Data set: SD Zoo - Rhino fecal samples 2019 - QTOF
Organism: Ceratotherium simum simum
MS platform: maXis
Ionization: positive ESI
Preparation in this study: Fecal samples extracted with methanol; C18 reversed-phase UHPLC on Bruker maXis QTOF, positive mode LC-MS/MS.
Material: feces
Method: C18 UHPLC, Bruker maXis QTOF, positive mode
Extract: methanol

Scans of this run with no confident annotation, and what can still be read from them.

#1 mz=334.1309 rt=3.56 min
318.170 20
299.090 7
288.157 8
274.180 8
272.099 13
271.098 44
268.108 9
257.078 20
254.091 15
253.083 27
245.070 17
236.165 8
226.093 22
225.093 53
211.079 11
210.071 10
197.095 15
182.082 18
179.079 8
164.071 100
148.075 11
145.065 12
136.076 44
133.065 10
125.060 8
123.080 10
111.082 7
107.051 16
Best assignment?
Ion formula probably C17H20NO6+. This ion alone may not settle the call.
Annotated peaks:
107.051 C7H7O+
111.082 C7H11O+
123.080 C8H11O+
125.060 C7H9O2+
133.065 C9H9O+
145.065 C10H9O+
164.071 C9H10NO2+
182.082 C9H12NO3+
197.095 C14H13O+
225.093 C15H13O2+
257.078 C15H13O4+ loss of C2H7NO2
271.098 C16H15O4+ loss of CH5NO2
299.090 C17H15O5+ loss of H2O + NH3

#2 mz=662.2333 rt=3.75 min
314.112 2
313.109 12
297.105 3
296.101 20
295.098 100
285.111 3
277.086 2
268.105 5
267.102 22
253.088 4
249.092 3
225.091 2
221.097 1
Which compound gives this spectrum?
Ranked ion formulas (unconfirmed): C28H40NO17+ 0.24.

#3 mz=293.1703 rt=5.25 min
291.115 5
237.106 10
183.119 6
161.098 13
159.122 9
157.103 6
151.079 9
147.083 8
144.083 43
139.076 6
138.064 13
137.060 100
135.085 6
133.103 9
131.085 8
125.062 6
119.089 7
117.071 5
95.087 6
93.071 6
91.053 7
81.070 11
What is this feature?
Precursor loses C4H8 to 237.106. Low-mass fragments fit 95.087 C7H11+, 93.071 C7H9+. Ranked ion formulas (unconfirmed): C12H25N2O6+ 0.19.

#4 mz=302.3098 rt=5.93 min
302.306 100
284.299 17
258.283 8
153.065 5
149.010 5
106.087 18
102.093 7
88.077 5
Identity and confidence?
Composition C18H40NO2+; not identified further. A better scan would help confirm this.

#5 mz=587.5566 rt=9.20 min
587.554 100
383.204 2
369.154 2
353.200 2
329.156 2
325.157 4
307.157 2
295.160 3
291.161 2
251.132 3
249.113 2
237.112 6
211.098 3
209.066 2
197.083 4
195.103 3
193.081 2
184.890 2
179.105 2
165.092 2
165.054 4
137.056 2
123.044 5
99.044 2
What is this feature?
Ion formula probably C36H72N2NaO2+. This ion alone may not settle the call.
